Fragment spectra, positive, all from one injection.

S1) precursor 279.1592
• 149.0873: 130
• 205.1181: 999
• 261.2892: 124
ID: Ion formula C16H23O4+; adduct and structure open. This scan alone may not settle the call. Much of the strong signal is not assigned to this ion. Retention time: 1163 s.

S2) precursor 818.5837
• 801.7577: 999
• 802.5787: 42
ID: Ion formula C40H84NO15+; adduct and structure open. This scan alone may not settle the call. Much of the strong signal is not assigned to this ion. Retention time: 1164 s.

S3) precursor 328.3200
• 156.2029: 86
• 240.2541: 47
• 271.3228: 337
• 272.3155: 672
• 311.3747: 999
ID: Ion formula C20H42NO2+; adduct and structure open. Much of the strong signal is not assigned to this ion. Retention time: 1165 s.

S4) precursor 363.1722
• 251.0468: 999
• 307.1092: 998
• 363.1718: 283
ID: Tentative composition C20H28O4P+. Class: Organic phosphoric acids and derivatives. (p = 0.54). Retention time: 1166 s.
Annotated peaks: m/z 251.0468 C12H12O4P+; m/z 307.1092 C16H20O4P+ loss of C4H8; m/z 363.1718 C20H28O4P+ precursor
Chance of each structure for C20H27O4P [M+H]+: bis(4-tert-butylphenyl) hydrogen phosphate, CC(C)(C)c1ccc(OP(=O)(O)Oc2ccc(C(C)(C)C)cc2)cc1, p=0.23; bis(2-tert-butylphenyl) hydrogen phosphate, CC(C)(C)c1ccccc1OP(=O)(O)Oc1ccccc1C(C)(C)C, p=0.08; none of these, p=0.69

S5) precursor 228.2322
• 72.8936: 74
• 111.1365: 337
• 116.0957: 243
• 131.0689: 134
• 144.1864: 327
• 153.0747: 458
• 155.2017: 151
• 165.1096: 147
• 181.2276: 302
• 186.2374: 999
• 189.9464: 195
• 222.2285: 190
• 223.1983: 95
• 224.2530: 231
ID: Tentative composition C14H30NO+. This scan alone may not settle the call. Much of the strong signal is not assigned to this ion. Retention time: 1167 s.

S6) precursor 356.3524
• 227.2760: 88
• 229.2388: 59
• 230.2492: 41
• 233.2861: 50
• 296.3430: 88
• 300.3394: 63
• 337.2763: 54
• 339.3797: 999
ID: Tentative composition C22H46NO2+. Much of the strong signal is not assigned to this ion. Retention time: 1168 s.

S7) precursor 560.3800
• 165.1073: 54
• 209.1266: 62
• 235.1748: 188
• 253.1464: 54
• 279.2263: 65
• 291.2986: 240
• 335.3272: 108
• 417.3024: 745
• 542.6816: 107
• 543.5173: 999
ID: Tentative composition C29H54NO9+. This scan alone may not settle the call. Much of the strong signal is not assigned to this ion. Retention time: 1169 s.

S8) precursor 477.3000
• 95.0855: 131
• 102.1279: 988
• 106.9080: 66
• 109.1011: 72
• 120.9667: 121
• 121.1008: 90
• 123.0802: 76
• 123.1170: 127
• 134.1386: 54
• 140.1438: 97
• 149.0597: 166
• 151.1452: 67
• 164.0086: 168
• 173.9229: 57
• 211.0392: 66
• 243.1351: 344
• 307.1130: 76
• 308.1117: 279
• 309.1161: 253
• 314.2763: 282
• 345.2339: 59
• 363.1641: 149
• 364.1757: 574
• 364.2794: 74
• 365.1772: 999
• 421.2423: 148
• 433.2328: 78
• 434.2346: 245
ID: Fragments with one fitting formula: 140.1438 C9H18N+, 123.1170 C9H15+, 121.1008 C9H13+, 109.1011 C8H13+, 102.1279 C6H16N+, 95.0855 C7H11+. Retention time: 1171 s.

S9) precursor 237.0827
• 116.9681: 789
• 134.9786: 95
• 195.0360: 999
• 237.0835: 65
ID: Likely calcium adduct ion: CaC8H21O3S+. (p = 0.93). Retention time: 1172 s.

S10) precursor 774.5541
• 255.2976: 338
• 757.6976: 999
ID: Ion formula C38H80NO14+; adduct and structure open. This scan alone may not settle the call. Much of the strong signal is not assigned to this ion. Retention time: 1174 s.

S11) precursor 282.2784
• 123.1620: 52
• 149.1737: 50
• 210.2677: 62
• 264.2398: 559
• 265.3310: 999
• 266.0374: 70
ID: Ion formula C18H36NO+; adduct and structure open. Much of the strong signal is not assigned to this ion. Retention time: 1179 s.

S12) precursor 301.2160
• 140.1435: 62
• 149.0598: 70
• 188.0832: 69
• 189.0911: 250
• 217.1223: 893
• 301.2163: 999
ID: C20H29O2+; most likely C20H28O2 as [M+H]+. No structure assigned. (p = 0.85). Retention time: 1180 s.
Annotated peaks: m/z 149.0598 C9H9O2+; m/z 189.0911 C12H13O2+; m/z 217.1223 C14H17O2+ loss of C6H12; m/z 301.2163 C20H29O2+ precursor

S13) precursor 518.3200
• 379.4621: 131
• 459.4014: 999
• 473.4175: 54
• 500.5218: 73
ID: Ion formula C24H50NNaO7P+; adduct and structure open. This scan alone may not settle the call. Much of the strong signal is not assigned to this ion. Retention time: 1183 s.

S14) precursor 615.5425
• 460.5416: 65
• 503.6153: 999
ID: Reads as inorganic or metal-containing ion. (p = 0.80). Retention time: 1186 s.

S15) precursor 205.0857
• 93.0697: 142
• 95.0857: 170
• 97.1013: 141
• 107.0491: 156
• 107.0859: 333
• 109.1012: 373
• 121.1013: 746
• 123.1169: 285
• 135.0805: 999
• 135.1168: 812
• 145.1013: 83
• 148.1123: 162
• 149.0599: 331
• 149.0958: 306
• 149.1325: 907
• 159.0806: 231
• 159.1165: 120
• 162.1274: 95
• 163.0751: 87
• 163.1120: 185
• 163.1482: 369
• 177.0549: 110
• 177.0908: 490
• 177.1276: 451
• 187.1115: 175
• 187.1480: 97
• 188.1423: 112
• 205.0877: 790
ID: Ion formula C12H13O3+; adduct and structure open. Retention time: 1186 s.

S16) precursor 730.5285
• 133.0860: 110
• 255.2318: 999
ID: Likely CCCCCCCCCCCCCC(=O)OCCOCCOCCOCCOCCOCCOCCOCCOCCOCCOCCO or a close isomer (C36H72O13, [M+NH4]+). Class: Fatty Acyls. (p = 0.76). Retention time: 1187 s.
Annotated peaks: m/z 133.0860 C6H13O3+; m/z 255.2318 C16H31O2+
Chance of each structure for C36H72O13 [M+NH4]+: CCCCCCCCCCCCCC(=O)OCCOCCOCCOCCOCCOCCOCCOCCOCCOCCOCCO, p=0.76; none of these, p=0.24

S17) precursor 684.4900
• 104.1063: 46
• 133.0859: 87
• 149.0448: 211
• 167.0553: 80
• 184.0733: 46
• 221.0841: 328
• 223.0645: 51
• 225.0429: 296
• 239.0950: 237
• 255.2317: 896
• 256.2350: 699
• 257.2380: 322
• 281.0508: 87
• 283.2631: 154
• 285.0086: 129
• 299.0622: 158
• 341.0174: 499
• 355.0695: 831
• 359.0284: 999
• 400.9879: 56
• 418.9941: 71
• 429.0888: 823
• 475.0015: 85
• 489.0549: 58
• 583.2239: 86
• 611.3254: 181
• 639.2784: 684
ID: Reads as siloxane background ion. (p = 0.95). Retention time: 1188 s.

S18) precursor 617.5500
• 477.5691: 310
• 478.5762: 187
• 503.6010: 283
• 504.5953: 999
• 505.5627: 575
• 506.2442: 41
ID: Reads as inorganic or metal-containing ion. This scan alone may not settle the call. (p = 0.78). Retention time: 1192 s.

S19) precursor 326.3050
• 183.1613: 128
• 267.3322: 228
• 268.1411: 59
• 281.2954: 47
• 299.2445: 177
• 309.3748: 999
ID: Ion formula C20H40NO2+; adduct and structure open. Much of the strong signal is not assigned to this ion. Retention time: 1196 s.

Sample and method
Sample origin: Homo sapiens
Instrument: LTQ Orbitrap Velos
Preparation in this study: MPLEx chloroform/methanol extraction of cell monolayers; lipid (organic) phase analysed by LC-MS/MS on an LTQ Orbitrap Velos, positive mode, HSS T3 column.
Run details: material: primary human airway epithelial cells; treatment: mock infection; time: 12 h; method: lipidomics LC-MS/MS positive mode, HSS T3 column, LTQ Orbitrap Velos
Project: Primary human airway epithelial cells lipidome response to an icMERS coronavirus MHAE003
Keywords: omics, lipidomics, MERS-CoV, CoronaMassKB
